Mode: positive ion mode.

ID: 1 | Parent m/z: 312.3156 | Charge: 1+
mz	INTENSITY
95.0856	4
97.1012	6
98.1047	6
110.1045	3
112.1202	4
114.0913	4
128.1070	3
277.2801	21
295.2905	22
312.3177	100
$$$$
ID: Precursor loses NH3 to 295.2905, H2O + NH3 to 277.2801. Fragments with one fitting formula: 97.1012 C7H13+, 95.0856 C7H11+. tR 29.2 min.

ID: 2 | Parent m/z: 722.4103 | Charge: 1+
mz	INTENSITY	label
191.1429	4	C13H19O+
213.1248	27	C13H18NaO+
532.2776	67	C29H39N3NaO5+
722.4129	100	C42H57N3NaO6+ precursor
$$$$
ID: Tentatively Antioxidant TH-1790, Cc1cc(C(C)(C)C)c(O)c(C)c1Cn1c(=O)n(Cc2c(C)cc(C(C)(C)C)c(O)c2C)c(=O)n(Cc2c(C)cc(C(C)(C)C)c(O)c2C)c1=O (C42H57N3O6, [M+Na]+). tR 28.8 min.
Chance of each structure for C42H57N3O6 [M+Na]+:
  Antioxidant TH-1790, Cc1cc(C(C)(C)C)c(O)c(C)c1Cn1c(=O)n(Cc2c(C)cc(C(C)(C)C)c(O)c2C)c(=O)n(Cc2c(C)cc(C(C)(C)C)c(O)c2C)c1=O (57%)
  CCc1cc(Cn2c(=O)n(Cc3cc(CC)c(O)c(C(C)(C)C)c3)c(=O)n(Cc3cc(CC)c(O)c(C(C)(C)C)c3)c2=O)cc(C(C)(C)C)c1O (4%)
  CC(C)c1cc(Cn2c(=O)n(Cc3cc(C(C)C)c(O)c(C(C)C)c3)c(=O)n(Cc3cc(C(C)C)c(O)c(C(C)C)c3)c2=O)cc(C(C)C)c1O (4%)
  other (35%)

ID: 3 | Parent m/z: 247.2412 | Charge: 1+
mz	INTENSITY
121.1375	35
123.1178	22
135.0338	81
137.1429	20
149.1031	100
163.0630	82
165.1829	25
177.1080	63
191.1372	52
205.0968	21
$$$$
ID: Ion formula C18H31+; adduct and structure open. This scan alone may not settle the call. Some main peaks are unassigned, so the spectrum may be mixed. tR 29.0 min.

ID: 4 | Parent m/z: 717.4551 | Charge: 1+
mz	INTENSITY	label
115.0753	15	C6H11O2+
117.0910	24	C6H13O2+
135.0801	19	C9H11O+
149.0961	6	C10H13O+
163.1470	5
175.1323	7	C9H19O3+
184.0729	6
191.1428	100	C13H19O+ (piece *Cc1c(C)cc(C(C)(C)C)c(O)c1C)
233.1730	5
241.1947	6	C18H25+
$$$$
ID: [M+NH4]+ of C42H57N3O6, probably Antioxidant TH-1790, Cc1cc(C(C)(C)C)c(O)c(C)c1Cn1c(=O)n(Cc2c(C)cc(C(C)(C)C)c(O)c2C)c(=O)n(Cc2c(C)cc(C(C)(C)C)c(O)c2C)c1=O. tR 28.7 min.
Chance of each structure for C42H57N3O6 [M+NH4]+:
  Antioxidant TH-1790, Cc1cc(C(C)(C)C)c(O)c(C)c1Cn1c(=O)n(Cc2c(C)cc(C(C)(C)C)c(O)c2C)c(=O)n(Cc2c(C)cc(C(C)(C)C)c(O)c2C)c1=O (75%)
  other (25%)

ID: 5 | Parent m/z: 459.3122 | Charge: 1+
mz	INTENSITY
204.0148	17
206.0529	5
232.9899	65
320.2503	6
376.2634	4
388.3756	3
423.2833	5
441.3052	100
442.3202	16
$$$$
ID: Ranked ion formulas (unconfirmed): C25H47O5S+, score 0.53. If right, neutral C25H46O5S, [M+H]+. tR 29.9 min.

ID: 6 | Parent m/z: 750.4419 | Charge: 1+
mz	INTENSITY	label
314.0746	41	C13H13N3NaO5+
370.1508	15	C21H21N3NaO2+
532.2936	100	C33H39N3NaO2+
533.2452	10
588.3502	9
$$$$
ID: Likely formula C44H61N3O6 ([M+Na]+, ion C44H61N3NaO6+). This scan alone may not settle the call. tR 30.7 min.
Chance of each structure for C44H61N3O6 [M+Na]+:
  CC(C)(C)c1cc(Cn2c(=O)n(Cc3cc(C(C)(C)C)c(O)c(C(C)(C)C)c3)c(=O)n(Cc3cc(C(C)(C)C)c(O)c(C(C)(C)C)c3)c2=O)ccc1O (17%)
  other (83%)

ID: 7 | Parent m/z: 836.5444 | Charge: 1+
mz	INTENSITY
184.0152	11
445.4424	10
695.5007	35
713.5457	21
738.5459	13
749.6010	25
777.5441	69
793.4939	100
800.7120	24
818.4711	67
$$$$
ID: Best ion formula, uncertain: C46H79NO10P+. This scan alone may not settle the call. tR 30.9 min.

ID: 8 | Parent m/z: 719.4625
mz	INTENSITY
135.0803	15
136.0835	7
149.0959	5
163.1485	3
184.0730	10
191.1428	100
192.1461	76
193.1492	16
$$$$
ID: Tentatively Antioxidant TH-1790, Cc1cc(C(C)(C)C)c(O)c(C)c1Cn1c(=O)n(Cc2c(C)cc(C(C)(C)C)c(O)c2C)c(=O)n(Cc2c(C)cc(C(C)(C)C)c(O)c2C)c1=O (C42H57N3O6, [M+NH4]+). What was isolated is the M+2 isotope of that ion. tR 29.0 min.

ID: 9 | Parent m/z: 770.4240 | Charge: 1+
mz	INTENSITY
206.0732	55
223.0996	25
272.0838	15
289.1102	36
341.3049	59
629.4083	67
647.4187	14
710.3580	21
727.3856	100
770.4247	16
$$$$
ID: Precursor loses C2H8NO4P to 629.4083. tR 30.7 min.

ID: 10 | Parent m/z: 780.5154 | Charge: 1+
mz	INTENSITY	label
149.0958	18	C10H13O+
151.1114	20	C10H15O+
184.0730	100	C5H15NO4P+
215.1428	64	C15H19O+
299.2001	12	C20H27O2+
341.3041	65	C21H41O3+
355.2262	29	C23H31O3+
597.4478	40	C31H66O8P+
639.5040	18
780.5223	27	C43H75NO9P+ precursor
$$$$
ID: Best ion formula, uncertain: C43H75NO9P+. tR 31.6 min.

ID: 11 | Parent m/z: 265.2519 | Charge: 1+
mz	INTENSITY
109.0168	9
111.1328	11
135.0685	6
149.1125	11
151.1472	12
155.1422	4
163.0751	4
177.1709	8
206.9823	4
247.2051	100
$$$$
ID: Ion formula C18H33O+; adduct and structure open. This scan alone may not settle the call. Some main peaks are unassigned, so the spectrum may be mixed. tR 28.2 min.

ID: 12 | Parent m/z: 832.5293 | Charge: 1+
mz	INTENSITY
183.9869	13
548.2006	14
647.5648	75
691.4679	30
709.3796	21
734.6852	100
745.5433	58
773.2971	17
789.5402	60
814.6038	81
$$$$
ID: Best ion formula, uncertain: C43H79NO12P+. This scan alone may not settle the call. tR 31.1 min.

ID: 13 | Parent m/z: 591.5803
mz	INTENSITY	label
95.0858	20	C7H11+
97.1010	20	C7H13+
121.1016	13	C9H13+
135.1170	17	C10H15+
247.2422	31	C18H31+
265.2524	25	C18H33O+
275.2728	24	C20H35+
282.2790	100	C18H36NO+
293.2840	33	C20H37O+
310.3102	91	C20H40NO+
$$$$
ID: Best ion formula, uncertain: C38H75N2O2+. tR 29.3 min.

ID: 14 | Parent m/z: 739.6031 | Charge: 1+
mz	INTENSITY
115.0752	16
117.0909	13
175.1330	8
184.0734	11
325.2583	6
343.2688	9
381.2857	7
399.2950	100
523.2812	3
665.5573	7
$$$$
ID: Fragments with one fitting formula: 117.0909 C6H13O2+, 115.0752 C6H11O2+. tR 29.9 min.

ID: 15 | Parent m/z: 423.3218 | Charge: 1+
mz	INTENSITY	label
95.0855	37	C7H11+
97.1011	21	C7H13+
109.1011	36	C8H13+
111.1166	9	C8H15+
123.1167	19	C9H15+
137.1324	9	C10H17+
151.1479	5	C11H19+
305.3190	7
333.3148	10	C23H41O+
423.3226	100	C27H44NaO2+ precursor
$$$$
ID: Best ion formula, uncertain: C27H44NaO2+. This ion alone may not settle the call. tR 30.5 min.

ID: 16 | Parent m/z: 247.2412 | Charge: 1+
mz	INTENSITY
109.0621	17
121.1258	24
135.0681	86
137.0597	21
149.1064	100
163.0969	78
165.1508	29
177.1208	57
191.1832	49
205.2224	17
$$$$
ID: Ion formula C18H31+; adduct and structure open. This scan alone may not settle the call. Some main peaks are unassigned, so the spectrum may be mixed. tR 31.3 min.

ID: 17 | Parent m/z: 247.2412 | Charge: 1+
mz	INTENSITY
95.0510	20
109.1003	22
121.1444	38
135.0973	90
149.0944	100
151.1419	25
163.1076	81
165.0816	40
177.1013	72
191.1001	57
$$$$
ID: Ion formula C18H31+; adduct and structure open. This scan alone may not settle the call. Some main peaks are unassigned, so the spectrum may be mixed. tR 30.0 min.

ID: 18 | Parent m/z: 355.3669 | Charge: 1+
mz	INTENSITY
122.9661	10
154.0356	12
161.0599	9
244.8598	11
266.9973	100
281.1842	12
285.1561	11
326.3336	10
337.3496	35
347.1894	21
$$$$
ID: Likely siloxane background ion. This scan alone may not settle the call. tR 30.4 min.

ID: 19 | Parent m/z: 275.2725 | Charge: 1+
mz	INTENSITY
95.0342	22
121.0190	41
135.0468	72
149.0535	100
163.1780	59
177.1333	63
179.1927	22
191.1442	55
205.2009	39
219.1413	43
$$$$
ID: Ion formula C20H35+; adduct and structure open. This scan alone may not settle the call. Some main peaks are unassigned, so the spectrum may be mixed. tR 29.2 min.

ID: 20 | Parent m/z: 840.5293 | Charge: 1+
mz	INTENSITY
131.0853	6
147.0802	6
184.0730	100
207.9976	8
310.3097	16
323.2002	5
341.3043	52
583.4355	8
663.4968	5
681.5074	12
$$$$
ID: Fragments with one fitting formula: 131.0853 C10H11+. tR 29.7 min.

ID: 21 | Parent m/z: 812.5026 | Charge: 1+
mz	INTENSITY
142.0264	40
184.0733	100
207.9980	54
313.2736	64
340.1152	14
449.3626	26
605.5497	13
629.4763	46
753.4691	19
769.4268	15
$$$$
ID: No annotation. tR 30.8 min.

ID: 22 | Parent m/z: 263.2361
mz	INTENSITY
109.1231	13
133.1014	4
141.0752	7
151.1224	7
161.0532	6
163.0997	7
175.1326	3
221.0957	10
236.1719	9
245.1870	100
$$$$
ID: Ion formula C18H31O+; adduct and structure open. This scan alone may not settle the call. Some main peaks are unassigned, so the spectrum may be mixed. tR 31.5 min.

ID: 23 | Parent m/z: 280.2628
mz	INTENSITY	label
191.0512	15
198.2216	17	C13H28N+
245.2405	59
263.2601	100
$$$$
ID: Likely formula C18H33NO ([M+H]+, ion C18H34NO+). tR 27.9 min.

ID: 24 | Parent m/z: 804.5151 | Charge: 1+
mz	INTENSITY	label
183.9908	5
464.2436	4
520.2716	4
538.3047	8
621.3898	4	C35H58O7P+
663.4983	100	C43H67O5+
706.4788	8	C40H69NO7P+
745.4918	10
761.4407	9
786.4839	33	C45H71O9P+•
$$$$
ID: Best ion formula, uncertain: C45H75NO9P+. This scan alone may not settle the call. tR 30.9 min.

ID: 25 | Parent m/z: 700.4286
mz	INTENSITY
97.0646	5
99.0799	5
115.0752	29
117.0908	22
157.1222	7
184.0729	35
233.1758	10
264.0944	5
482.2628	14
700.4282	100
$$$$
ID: Fragments with one fitting formula: 157.1222 C9H17O2+, 117.0908 C6H13O2+, 115.0752 C6H11O2+, 97.0646 C6H9O+. tR 28.9 min.

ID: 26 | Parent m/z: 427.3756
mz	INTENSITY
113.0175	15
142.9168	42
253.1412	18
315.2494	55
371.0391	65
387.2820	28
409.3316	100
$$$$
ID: Ion formula C26H51O4+; adduct and structure open. This scan alone may not settle the call. tR 28.7 min.

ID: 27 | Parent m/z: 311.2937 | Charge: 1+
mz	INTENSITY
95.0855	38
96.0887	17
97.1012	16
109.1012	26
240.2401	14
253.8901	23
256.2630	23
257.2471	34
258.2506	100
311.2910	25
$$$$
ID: Best ion formula, uncertain: C20H39O2+. This scan alone may not settle the call. Some main peaks are unassigned, so the spectrum may be mixed. tR 31.1 min.

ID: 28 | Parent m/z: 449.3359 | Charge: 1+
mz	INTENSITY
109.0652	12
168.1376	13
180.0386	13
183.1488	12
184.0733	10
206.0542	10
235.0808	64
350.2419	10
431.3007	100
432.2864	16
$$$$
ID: Best ion formula, uncertain: C26H45N2O4+. This scan alone may not settle the call. tR 31.1 min.

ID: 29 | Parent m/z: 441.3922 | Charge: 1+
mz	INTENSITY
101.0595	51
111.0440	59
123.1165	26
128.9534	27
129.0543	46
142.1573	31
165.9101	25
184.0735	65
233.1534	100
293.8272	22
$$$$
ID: Fragments with one fitting formula: 123.1165 C9H15+, 111.0440 C6H7O2+, 101.0595 C5H9O2+. tR 31.7 min.

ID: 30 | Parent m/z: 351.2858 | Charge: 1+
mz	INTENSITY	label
95.0857	4	C7H11+
97.1009	1	C7H13+
109.1008	4	C8H13+
121.1016	1	C9H13+
123.1162	2	C9H15+
135.1164	2	C10H15+
137.1325	2	C10H17+
316.3067	5
334.3180	4
351.2861	100	C20H40NaO3+ precursor
$$$$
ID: Best ion formula, uncertain: C20H40NaO3+. tR 31.0 min.
Chance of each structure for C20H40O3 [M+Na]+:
  Glycol stearate, CCCCCCCCCCCCCCCCCC(=O)OCCO (35%)
  other (65%)

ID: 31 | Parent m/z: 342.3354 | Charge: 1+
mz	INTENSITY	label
95.0855	9	C7H11+
96.0885	8
97.1009	6	C7H13+
109.1009	7	C8H13+
136.0050	7
176.0815	6
180.2018	7
253.2132	7
308.7188	7
311.2941	100	C20H39O2+
$$$$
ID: Ion formula C21H44NO2+; adduct and structure open. This scan alone may not settle the call. tR 31.4 min.

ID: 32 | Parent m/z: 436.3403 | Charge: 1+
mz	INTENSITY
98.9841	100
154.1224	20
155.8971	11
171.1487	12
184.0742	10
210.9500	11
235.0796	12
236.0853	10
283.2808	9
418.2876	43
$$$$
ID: Best ion formula, uncertain: C26H46NO4+. This scan alone may not settle the call. Some main peaks are unassigned, so the spectrum may be mixed. tR 30.4 min.

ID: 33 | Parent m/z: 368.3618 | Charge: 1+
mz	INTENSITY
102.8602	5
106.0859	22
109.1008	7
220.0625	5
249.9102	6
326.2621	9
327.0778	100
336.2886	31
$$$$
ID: Fragments with one fitting formula: 109.1008 C8H13+, 106.0859 C4H12NO2+. tR 29.1 min.

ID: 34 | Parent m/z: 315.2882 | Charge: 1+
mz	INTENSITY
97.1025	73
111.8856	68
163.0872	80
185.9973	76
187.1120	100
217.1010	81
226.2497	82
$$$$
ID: Best ion formula, uncertain: C19H39O3+. This scan alone may not settle the call. tR 27.9 min.

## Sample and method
Species: Mus musculus
Instrument: LTQ Orbitrap Velos
Method: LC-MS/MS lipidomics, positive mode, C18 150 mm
Treatment: West Nile virus E218A mutant
Strain: C57BL/6J
Material: brain cortex
Time: 6 days
Extract: MPLEx chloroform/methanol, lipid phase
Dataset: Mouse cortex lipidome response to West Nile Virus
Tags: omics, lipidomics, WNV
Repository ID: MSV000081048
